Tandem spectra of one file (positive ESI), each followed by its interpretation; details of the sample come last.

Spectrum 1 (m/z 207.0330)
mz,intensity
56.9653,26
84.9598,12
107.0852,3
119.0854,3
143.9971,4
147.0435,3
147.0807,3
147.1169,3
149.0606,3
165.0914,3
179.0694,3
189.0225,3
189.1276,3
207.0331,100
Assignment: Reads as inorganic or metal-containing ion. A better scan would help confirm this. It comes off at 219 s.

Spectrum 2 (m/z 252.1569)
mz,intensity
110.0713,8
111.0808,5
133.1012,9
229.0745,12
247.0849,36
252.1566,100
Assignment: The ion is C12H23NNaO3+. Another ion of the same compound would help confirm this. It comes off at 237 s.

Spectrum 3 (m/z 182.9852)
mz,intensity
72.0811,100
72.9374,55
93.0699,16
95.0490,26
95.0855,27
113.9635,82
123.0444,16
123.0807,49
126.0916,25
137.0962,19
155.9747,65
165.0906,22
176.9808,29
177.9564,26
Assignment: Reads as inorganic or metal-containing ion. A better scan would help confirm this. It comes off at 204 s.

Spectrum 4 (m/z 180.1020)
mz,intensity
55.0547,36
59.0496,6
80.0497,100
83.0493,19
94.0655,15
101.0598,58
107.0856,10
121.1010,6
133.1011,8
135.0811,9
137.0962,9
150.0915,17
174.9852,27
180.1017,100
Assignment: Tentatively carboxybutylpyridinium, O=C(O)CCCC[n+]1ccccc1 (C10H14NO2, [M]+). It comes off at 219 s.
Chance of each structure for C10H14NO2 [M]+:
- carboxybutylpyridinium, O=C(O)CCCC[n+]1ccccc1: 68%
- other: 32%
Annotated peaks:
- 55.0547 C4H7+
- 59.0496 C3H7O+
- 80.0497 C5H6N+
- 83.0493 C5H7O+ (C5H7NO lost)
- 94.0655 C6H8N+ (C4H6O2 lost)
- 101.0598 C5H9O2+ (C5H5N lost)
- 107.0856 C8H11+ (C2H3NO2 lost)
- 121.1010 C9H13+ (CHNO2 lost)
- 135.0811 C9H11O+ (CH3NO lost)
- 137.0962 C9H13O+ (HNCO lost)
- 150.0915 C9H12NO+ (CH2O lost)
- 180.1017 C10H14NO2+ precursor

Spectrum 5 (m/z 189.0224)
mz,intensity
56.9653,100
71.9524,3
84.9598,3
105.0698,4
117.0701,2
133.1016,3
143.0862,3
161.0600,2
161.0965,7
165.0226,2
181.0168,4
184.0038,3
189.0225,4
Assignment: Reads as inorganic or metal-containing ion. A better scan would help confirm this. It comes off at 220 s.

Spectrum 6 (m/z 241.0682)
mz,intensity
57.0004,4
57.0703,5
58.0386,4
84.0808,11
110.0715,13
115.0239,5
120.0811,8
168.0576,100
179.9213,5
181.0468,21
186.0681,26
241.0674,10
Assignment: Precursor loses C2H4O2 to 181.0468. Low-mass fragments fit 120.0811 C8H10N+, 110.0715 C5H8N3+, 57.0703 C4H9+. It comes off at 214 s.

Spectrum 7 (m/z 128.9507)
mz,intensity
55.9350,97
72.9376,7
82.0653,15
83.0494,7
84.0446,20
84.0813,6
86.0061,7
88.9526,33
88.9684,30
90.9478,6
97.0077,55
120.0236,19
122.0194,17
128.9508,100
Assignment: Reads as inorganic or metal-containing ion. It comes off at 220 s.

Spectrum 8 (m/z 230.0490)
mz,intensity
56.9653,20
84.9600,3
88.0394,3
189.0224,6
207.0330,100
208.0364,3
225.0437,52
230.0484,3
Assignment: Reads as siloxane background ion. It comes off at 219 s.

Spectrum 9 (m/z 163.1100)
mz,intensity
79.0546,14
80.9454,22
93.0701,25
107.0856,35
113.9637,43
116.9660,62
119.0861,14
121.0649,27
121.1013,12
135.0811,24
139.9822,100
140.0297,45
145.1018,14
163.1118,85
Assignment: C11H15O+; most likely C11H14O as [M+H]+. No structure assigned. It comes off at 212 s.

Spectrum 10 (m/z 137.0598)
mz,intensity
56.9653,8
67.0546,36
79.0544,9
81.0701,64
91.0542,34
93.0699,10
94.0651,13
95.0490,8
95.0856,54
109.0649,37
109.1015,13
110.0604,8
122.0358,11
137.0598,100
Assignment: C8H9O2+; most likely C8H8O2 as [M+H]+. No structure assigned. It comes off at 228 s.
Annotated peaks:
- 67.0546 C5H7+ (C3H2O2 lost)
- 79.0544 C6H7+ (C2H2O2 lost)
- 81.0701 C6H9+ (C2O2 lost)
- 91.0542 C7H7+ (CH2O2 lost)
- 93.0699 C7H9+ (CO2 lost)
- 95.0490 C6H7O+ (C2H2O lost)
- 109.0649 C7H9O+ (CO lost)
- 122.0358 C7H6O2+•
- 137.0598 C8H9O2+ precursor

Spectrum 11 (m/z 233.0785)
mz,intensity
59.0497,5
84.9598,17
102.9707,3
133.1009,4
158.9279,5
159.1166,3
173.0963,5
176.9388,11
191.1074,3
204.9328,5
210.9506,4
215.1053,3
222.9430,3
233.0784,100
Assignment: Reads as inorganic or metal-containing ion. A better scan would help confirm this. It comes off at 206 s.

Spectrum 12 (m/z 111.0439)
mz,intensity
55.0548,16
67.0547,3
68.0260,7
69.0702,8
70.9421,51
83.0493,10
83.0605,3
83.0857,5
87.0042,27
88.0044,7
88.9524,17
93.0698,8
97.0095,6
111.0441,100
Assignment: C6H7O2+; most likely C6H6O2 as [M+H]+. No structure assigned. It comes off at 223 s.

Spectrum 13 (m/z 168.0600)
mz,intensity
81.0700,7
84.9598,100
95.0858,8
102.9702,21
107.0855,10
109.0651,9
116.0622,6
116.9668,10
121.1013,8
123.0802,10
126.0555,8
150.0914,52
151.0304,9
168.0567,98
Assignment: Low-mass fragments fit 109.0651 C7H9O+, 107.0855 C8H11+, 95.0858 C7H11+, 81.0700 C6H9+. It comes off at 210 s.

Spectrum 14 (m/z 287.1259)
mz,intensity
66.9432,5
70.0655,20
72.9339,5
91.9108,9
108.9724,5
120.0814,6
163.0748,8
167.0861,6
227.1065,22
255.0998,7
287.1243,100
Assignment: Precursor loses CH4O to 255.0998. Low-mass fragments fit 120.0814 C8H10N+, 70.0655 C4H8N+. Possible markers: 120.0814 (phenylalanine immonium), 70.0655 (proline immonium). It comes off at 214 s.

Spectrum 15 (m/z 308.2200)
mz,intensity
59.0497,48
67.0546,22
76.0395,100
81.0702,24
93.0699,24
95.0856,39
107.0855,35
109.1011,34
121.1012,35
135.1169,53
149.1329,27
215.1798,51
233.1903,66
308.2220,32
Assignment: A weak lead: FA 16:3 amide of glycine, C18H29NO3, [M+H]+. It comes off at 204 s.
Annotated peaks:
- 59.0497 C3H7O+
- 67.0546 C5H7+
- 76.0395 C2H6NO2+
- 81.0702 C6H9+
- 93.0699 C7H9+
- 95.0856 C7H11+
- 107.0855 C8H11+
- 109.1011 C8H13+
- 121.1012 C9H13+
- 135.1169 C10H15+
- 149.1329 C11H17+
- 215.1798 C16H23+ (C2H7NO3 lost)
- 233.1903 C16H25O+ (C2H5NO2 lost)
- 308.2220 C18H30NO3+ precursor

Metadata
Sample origin: Homo sapiens
MS platform: Q Exactive
Sample: extract: 80% methanol; material: saliva; time: waking
Study: SEED - Saliva Dataset
MassIVE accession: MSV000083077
